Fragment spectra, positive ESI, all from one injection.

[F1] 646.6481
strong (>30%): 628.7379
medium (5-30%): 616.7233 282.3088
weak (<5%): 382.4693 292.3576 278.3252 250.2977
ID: Likely inorganic or metal-containing ion. This scan alone may not settle the call. RT = 25.7 min

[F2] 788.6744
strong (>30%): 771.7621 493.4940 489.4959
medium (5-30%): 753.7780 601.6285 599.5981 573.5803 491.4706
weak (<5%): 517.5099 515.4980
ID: Tentative composition C49H90NO6+. This scan alone may not settle the call. RT = 25.7 min

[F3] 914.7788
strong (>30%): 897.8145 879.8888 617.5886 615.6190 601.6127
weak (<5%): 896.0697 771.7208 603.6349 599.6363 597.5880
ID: Ion formula C57H104NO7+; adduct and structure open. This scan alone may not settle the call. RT = 25.8 min

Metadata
Organism: Homo sapiens
MS platform: LTQ Velos ETD
Material: blood plasma
Clinical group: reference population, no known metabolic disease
Method: LC-MS/MS lipidomics positive mode
Project: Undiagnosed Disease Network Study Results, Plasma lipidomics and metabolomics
